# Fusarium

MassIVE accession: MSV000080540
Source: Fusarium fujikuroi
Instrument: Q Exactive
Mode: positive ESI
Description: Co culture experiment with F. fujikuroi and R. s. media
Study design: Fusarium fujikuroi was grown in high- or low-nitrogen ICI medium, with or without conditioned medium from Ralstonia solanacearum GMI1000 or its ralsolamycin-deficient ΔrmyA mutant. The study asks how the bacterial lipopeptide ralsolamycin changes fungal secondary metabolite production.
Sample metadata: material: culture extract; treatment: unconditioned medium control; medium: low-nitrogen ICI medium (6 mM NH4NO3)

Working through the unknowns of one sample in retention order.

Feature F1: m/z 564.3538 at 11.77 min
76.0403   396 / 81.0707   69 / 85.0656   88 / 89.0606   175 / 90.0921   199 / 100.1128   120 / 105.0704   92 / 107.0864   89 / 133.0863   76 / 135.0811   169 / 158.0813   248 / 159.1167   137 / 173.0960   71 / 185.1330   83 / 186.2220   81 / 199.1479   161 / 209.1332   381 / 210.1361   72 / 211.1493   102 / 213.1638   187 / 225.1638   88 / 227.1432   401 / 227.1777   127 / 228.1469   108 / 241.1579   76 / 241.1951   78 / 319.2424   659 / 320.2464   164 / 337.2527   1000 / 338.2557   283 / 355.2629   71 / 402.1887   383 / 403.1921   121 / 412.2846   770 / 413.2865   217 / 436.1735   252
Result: Likely formula C31H49NO8 ([M+H]+, ion C31H50NO8+).
Ranked candidates for C31H49NO8 [M+H]+: 0.12 CC(=O)CCC(=O)OC1CCC2(C)C(C1)CC(O)C1C2CC(O)C2(C)C(C(C)CCC(=O)NCC(=O)O)CCC12 (in silico); 0.03 CC(=O)CCC(=O)OC1CC2C(C(O)CC3CC(O)CCC32C)C2CCC(C(C)CCC(=O)NCC(=O)O)C12C (in silico); 0.85 not listed
Peaks: 76.0403: C2H6NO2+; 81.0707: C6H9+; 85.0656: C5H9O+; 90.0921: C4H12NO+; 100.1128: C6H14N+; 105.0704: C8H9+; 107.0864: C8H11+; 135.0811: C9H11O+; 158.0813: C7H12NO3+; 159.1167: C12H15+; 173.0960: C12H13O+; 185.1330: C14H17+; 186.2220: C12H28N+; 199.1479: C15H19+; 209.1332: C16H17+; 211.1493: C16H19+; 213.1638: C16H21+; 225.1638: C17H21+; 227.1432: C16H19O+; 241.1951: C18H25+; 337.2527: C24H33O+; 355.2629: C24H35O2+; 412.2846: C26H38NO3+

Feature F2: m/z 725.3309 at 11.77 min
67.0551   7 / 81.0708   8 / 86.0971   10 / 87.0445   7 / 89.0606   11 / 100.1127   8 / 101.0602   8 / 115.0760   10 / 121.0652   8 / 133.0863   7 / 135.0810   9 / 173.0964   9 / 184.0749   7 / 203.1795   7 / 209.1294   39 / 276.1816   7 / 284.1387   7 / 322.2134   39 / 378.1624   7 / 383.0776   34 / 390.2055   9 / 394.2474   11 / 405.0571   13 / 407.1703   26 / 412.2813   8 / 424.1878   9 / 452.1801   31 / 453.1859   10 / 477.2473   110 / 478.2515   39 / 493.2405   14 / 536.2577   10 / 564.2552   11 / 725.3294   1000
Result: Likely formula C41H50O10 ([M+Na]+, ion C41H50NaO10+). Class: Benzene and substituted derivatives. This ion alone may not settle the call.
Peaks: 67.0551: C5H7+; 81.0708: C6H9+; 87.0445: C4H7O2+; 101.0602: C5H9O2+; 115.0760: C6H11O2+; 121.0652: C8H9O+; 135.0810: C9H11O+; 173.0964: C12H13O+; 203.1795: C15H23+; 383.0776: C20H15O8+; 405.0571: C20H14NaO8+; 452.1801: C24H29NaO7+•; 725.3294: C41H50NaO10+ (precursor)

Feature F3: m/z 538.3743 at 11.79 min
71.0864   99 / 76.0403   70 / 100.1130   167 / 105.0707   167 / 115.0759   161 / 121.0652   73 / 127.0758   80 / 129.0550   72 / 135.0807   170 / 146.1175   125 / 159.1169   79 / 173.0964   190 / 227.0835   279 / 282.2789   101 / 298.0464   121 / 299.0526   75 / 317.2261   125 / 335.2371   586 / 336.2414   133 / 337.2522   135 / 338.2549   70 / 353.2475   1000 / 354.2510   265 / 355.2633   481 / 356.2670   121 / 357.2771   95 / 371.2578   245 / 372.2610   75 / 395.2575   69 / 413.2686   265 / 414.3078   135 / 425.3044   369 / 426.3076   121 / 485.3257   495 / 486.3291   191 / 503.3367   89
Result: Tentative composition C30H52NO7+. This ion alone may not settle the call. Much of the strong signal is not assigned to this ion.

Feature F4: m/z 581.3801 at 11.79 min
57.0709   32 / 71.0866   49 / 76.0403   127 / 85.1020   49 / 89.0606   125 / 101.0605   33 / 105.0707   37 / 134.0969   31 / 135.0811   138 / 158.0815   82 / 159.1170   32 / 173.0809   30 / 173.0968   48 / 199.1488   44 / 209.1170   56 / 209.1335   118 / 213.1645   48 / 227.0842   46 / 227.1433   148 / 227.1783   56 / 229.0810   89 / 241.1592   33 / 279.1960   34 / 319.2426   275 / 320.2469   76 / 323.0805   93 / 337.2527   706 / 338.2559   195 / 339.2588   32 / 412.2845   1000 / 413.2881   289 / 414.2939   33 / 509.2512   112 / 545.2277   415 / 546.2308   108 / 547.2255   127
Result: Tentative composition C31H53N2O8+. This ion alone may not settle the call.

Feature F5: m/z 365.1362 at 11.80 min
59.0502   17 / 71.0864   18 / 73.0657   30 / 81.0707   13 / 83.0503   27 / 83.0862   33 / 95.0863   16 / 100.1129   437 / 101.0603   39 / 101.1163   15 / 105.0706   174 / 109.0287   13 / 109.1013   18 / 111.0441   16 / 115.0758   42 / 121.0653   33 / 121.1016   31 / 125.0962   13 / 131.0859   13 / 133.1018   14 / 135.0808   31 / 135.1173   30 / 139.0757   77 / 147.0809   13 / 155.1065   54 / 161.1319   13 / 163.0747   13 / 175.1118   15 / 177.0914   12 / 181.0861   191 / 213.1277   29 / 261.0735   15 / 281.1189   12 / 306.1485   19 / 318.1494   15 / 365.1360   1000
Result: Tentative composition C20H22NaO5+. This ion alone may not settle the call.
Peaks: 59.0502: C3H7O+; 71.0864: C5H11+; 73.0657: C4H9O+; 83.0503: C5H7O+; 83.0862: C6H11+; 101.0603: C5H9O2+; 105.0706: C8H9+; 109.1013: C8H13+; 115.0758: C6H11O2+; 121.0653: C8H9O+; 121.1016: C9H13+; 135.0808: C9H11O+; 135.1173: C10H15+; 139.0757: C8H11O2+; 155.1065: C9H15O2+; 181.0861: C10H13O3+; 213.1277: C15H17O+; 365.1360: C20H22NaO5+ (precursor)

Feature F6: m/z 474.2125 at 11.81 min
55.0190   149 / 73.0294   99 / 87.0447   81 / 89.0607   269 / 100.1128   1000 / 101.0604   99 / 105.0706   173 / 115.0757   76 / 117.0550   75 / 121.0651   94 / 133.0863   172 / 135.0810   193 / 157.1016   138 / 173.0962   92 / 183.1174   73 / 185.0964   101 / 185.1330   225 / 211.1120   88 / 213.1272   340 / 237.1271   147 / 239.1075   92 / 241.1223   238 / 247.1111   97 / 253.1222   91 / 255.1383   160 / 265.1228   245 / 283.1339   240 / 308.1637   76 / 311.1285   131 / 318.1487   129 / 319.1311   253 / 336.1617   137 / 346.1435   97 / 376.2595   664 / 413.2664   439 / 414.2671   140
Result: Likely formula C25H31NO8 ([M+H]+, ion C25H32NO8+). This scan alone may not settle the call.
Peaks: 55.0190: C3H3O+; 73.0294: C3H5O2+; 87.0447: C4H7O2+; 89.0607: C4H9O2+; 100.1128: C6H14N+; 101.0604: C5H9O2+; 105.0706: C8H9+; 115.0757: C6H11O2+; 117.0550: C5H9O3+; 121.0651: C8H9O+; 133.0863: C6H13O3+; 135.0810: C9H11O+; 157.1016: C12H13+; 173.0962: C12H13O+; 183.1174: C14H15+; 185.0964: C13H13O+; 185.1330: C14H17+; 211.1120: C15H15O+; 213.1272: C15H17O+; 237.1271: C17H17O+; 239.1075: C16H15O2+; 241.1223: C16H17O2+; 247.1111: C18H15O+; 253.1222: C17H17O2+; 255.1383: C17H19O2+; 265.1228: C18H17O2+; 283.1339: C18H19O3+; 308.1637: C20H22NO2+; 311.1285: C19H19O4+; 318.1487: C18H22O5+•; 336.1617: C21H22NO3+; 346.1435: C22H20NO3+

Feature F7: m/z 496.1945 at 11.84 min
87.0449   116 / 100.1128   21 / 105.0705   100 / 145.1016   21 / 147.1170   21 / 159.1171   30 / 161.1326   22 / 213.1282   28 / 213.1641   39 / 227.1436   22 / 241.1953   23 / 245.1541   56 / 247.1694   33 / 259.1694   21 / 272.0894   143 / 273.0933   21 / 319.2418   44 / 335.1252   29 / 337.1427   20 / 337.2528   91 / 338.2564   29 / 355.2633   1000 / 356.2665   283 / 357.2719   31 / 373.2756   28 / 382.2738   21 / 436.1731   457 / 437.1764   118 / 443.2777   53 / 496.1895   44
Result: Tentative composition C25H31NNaO8+. This ion alone may not settle the call. Much of the strong signal is not assigned to this ion.

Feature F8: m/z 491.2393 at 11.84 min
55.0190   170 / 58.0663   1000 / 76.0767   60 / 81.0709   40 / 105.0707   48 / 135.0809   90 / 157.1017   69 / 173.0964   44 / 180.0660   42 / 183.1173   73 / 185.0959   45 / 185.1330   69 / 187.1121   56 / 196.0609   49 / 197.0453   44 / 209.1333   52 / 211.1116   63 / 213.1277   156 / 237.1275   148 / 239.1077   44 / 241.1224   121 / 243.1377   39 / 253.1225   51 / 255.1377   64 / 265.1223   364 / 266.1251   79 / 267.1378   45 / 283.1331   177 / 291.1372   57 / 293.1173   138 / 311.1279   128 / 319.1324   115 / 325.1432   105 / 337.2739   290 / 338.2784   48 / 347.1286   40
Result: Tentative composition C25H35N2O8+. This ion alone may not settle the call.
Peaks: 55.0190: C3H3O+; 58.0663: C3H8N+; 76.0767: C3H10NO+; 105.0707: C8H9+; 135.0809: C9H11O+; 157.1017: C12H13+; 173.0964: C12H13O+; 180.0660: C9H10NO3+; 183.1173: C14H15+; 185.0959: C13H13O+; 185.1330: C14H17+; 187.1121: C13H15O+; 196.0609: C9H10NO4+; 197.0453: C9H9O5+; 209.1333: C16H17+; 211.1116: C15H15O+; 213.1277: C15H17O+; 237.1275: C17H17O+; 239.1077: C16H15O2+; 241.1224: C16H17O2+; 253.1225: C17H17O2+; 255.1377: C17H19O2+; 265.1223: C18H17O2+; 267.1378: C18H19O2+; 283.1331: C18H19O3+; 311.1279: C19H19O4+; 325.1432: C20H21O4+; 347.1286: C22H19O4+

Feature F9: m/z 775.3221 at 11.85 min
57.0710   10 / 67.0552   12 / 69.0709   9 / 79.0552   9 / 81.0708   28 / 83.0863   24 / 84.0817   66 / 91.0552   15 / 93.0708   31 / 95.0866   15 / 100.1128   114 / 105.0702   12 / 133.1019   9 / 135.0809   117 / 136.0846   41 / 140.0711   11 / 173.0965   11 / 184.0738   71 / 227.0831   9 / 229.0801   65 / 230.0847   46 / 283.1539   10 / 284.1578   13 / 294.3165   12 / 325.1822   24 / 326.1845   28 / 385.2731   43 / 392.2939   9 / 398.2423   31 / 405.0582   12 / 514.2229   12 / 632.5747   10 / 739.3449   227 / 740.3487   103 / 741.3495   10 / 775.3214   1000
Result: Low-mass fragments fit 105.0702 C8H9+, 100.1128 C6H14N+, 95.0866 C7H11+, 93.0708 C7H9+, 91.0552 C7H7+, 84.0817 C5H10N+, 83.0863 C6H11+, 81.0708 C6H9+, 67.0552 C5H7+.

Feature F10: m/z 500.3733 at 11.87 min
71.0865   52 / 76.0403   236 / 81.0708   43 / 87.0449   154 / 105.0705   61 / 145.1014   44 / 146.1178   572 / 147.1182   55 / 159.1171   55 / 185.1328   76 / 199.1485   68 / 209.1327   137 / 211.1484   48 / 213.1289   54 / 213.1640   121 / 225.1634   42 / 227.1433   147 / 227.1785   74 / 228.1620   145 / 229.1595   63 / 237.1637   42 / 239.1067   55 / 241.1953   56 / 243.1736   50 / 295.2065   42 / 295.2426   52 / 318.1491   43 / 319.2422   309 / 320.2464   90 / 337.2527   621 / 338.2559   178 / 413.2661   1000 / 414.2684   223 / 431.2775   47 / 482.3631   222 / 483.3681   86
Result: Tentative composition C31H50NO4+. Class: Steroids and steroid derivatives.
Peaks: 71.0865: C5H11+; 76.0403: C2H6NO2+; 81.0708: C6H9+; 87.0449: C4H7O2+; 105.0705: C8H9+; 145.1014: C11H13+; 146.1178: C7H16NO2+; 159.1171: C12H15+; 185.1328: C14H17+; 199.1485: C15H19+; 209.1327: C16H17+; 211.1484: C16H19+; 213.1289: C15H17O+; 213.1640: C16H21+; 225.1634: C17H21+; 227.1433: C16H19O+; 229.1595: C16H21O+; 237.1637: C18H21+; 239.1067: C16H15O2+; 241.1953: C18H25+; 295.2065: C21H27O+; 295.2426: C22H31+; 337.2527: C24H33O+; 482.3631: C31H48NO3+ (H2O lost)

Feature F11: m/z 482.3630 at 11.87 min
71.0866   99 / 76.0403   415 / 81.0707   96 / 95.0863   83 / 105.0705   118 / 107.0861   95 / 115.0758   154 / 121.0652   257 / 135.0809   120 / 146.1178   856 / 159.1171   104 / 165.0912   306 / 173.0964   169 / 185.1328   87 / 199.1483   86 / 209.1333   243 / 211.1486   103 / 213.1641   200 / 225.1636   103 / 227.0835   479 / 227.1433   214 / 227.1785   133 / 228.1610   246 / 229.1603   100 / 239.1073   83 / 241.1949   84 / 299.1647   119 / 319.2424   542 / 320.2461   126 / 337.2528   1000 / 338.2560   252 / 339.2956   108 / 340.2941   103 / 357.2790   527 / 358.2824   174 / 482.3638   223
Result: Tentative composition C31H48NO3+. This ion alone may not settle the call.
Peaks: 71.0866: C5H11+; 76.0403: C2H6NO2+; 81.0707: C6H9+; 95.0863: C7H11+; 105.0705: C8H9+; 107.0861: C8H11+; 115.0758: C6H11O2+; 121.0652: C8H9O+; 135.0809: C9H11O+; 146.1178: C7H16NO2+; 159.1171: C12H15+; 165.0912: C10H13O2+; 173.0964: C12H13O+; 185.1328: C14H17+; 199.1483: C15H19+; 209.1333: C16H17+; 211.1486: C16H19+; 213.1641: C16H21+; 225.1636: C17H21+; 227.1433: C16H19O+; 228.1610: C12H22NO3+; 229.1603: C16H21O+; 239.1073: C16H15O2+; 241.1949: C18H25+; 299.1647: C19H23O3+; 319.2424: C24H31+; 337.2528: C24H33O+; 357.2790: C24H37O2+; 482.3638: C31H48NO3+ (precursor)

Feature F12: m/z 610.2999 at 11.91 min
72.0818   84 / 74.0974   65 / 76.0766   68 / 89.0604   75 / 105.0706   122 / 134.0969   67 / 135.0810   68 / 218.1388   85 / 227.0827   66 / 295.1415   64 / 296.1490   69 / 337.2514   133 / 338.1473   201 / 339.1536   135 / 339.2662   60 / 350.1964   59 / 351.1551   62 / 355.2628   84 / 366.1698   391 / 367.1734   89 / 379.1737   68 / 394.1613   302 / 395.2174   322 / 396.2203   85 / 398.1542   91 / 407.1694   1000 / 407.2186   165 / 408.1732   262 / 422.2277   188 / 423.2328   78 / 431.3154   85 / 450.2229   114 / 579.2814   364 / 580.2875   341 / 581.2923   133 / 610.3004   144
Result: Likely formula C33H41N5O5 ([M+Na]+, ion C33H41N5NaO5+). This ion alone may not settle the call.
Peaks: 72.0818: C4H10N+; 74.0974: C4H12N+; 76.0766: C3H10NO+; 105.0706: C8H9+; 134.0969: C9H12N+; 135.0810: C9H11O+; 379.1737: C19H24N4NaO3+; 394.1613: C30H20N+; 407.1694: C20H24N4NaO4+; 579.2814: C32H38N5NaO4+•; 610.3004: C33H41N5NaO5+ (precursor)

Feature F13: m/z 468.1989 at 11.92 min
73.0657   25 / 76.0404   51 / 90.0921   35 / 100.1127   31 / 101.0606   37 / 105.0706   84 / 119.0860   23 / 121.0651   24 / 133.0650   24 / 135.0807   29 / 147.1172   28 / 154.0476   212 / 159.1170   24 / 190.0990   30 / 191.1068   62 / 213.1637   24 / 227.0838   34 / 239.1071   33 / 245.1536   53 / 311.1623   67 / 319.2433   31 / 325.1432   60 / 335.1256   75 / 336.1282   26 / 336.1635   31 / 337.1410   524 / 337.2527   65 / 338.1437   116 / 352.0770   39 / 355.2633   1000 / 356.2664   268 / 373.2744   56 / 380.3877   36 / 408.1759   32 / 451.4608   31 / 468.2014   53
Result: Tentative composition C24H31NNaO7+. This scan alone may not settle the call. Much of the strong signal is not assigned to this ion.

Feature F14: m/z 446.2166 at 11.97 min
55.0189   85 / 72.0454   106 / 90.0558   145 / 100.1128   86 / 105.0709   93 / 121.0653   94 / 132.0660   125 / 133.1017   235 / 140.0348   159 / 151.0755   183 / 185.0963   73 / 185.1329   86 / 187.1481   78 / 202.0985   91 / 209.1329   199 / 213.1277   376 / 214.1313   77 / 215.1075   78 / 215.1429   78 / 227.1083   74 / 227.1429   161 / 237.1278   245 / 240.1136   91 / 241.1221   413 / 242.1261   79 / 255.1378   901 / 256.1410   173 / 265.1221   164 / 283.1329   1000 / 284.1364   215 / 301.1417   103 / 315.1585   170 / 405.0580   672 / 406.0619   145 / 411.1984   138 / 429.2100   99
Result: Likely formula C24H31NO7 ([M+H]+, ion C24H32NO7+).
Peaks: 55.0189: C3H3O+; 72.0454: C3H6NO+; 90.0558: C3H8NO2+; 100.1128: C6H14N+; 105.0709: C8H9+; 121.0653: C8H9O+; 132.0660: C5H10NO3+; 133.1017: C10H13+; 140.0348: C6H6NO3+; 151.0755: C9H11O2+; 185.0963: C13H13O+; 185.1329: C14H17+; 187.1481: C14H19+; 209.1329: C16H17+; 213.1277: C15H17O+; 215.1075: C14H15O2+; 215.1429: C15H19O+; 227.1083: C15H15O2+; 227.1429: C16H19O+; 237.1278: C17H17O+; 241.1221: C16H17O2+; 255.1378: C17H19O2+; 265.1221: C18H17O2+; 283.1329: C18H19O3+; 315.1585: C19H23O4+

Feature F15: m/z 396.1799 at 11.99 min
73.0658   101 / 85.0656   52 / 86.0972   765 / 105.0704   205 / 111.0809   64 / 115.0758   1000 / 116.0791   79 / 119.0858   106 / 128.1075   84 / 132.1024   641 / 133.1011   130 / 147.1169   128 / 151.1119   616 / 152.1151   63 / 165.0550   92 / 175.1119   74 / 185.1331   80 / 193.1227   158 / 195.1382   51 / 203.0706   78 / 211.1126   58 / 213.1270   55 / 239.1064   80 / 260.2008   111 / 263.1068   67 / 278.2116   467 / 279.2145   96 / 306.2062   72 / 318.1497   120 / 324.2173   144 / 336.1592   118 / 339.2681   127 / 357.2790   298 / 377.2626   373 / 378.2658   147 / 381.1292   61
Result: Tentative composition C23H26NO5+. This scan alone may not settle the call.
Peaks: 73.0658: C4H9O+; 85.0656: C5H9O+; 86.0972: C5H12N+; 105.0704: C8H9+; 111.0809: C7H11O+; 115.0758: C6H11O2+; 119.0858: C9H11+; 128.1075: C7H14NO+; 132.1024: C6H14NO2+; 133.1011: C10H13+; 147.1169: C11H15+; 151.1119: C10H15O+; 165.0550: C9H9O3+; 175.1119: C12H15O+; 185.1331: C14H17+; 193.1227: C12H17O2+; 195.1382: C12H19O2+; 203.0706: C12H11O3+; 211.1126: C15H15O+; 213.1270: C15H17O+; 239.1064: C16H15O2+; 263.1068: C18H15O2+; 318.1497: C21H20NO2+ (C2H6O3 lost); 336.1592: C21H22NO3+ (C2H4O2 lost)

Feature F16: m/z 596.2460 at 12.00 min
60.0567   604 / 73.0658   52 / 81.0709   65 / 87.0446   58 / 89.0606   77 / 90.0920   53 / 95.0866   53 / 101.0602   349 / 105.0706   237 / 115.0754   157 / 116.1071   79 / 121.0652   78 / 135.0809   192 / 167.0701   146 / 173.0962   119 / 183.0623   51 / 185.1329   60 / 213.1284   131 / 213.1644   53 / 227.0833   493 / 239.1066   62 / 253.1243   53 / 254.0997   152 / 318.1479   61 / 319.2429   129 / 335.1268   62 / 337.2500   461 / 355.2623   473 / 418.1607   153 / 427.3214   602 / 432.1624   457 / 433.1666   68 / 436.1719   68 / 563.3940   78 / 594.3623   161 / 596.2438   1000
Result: Low-mass fragments fit 105.0706 C8H9+, 101.0602 C5H9O2+, 95.0866 C7H11+, 90.0920 C4H12NO+, 89.0606 C4H9O2+, 87.0446 C4H7O2+, 81.0709 C6H9+, 73.0658 C4H9O+.
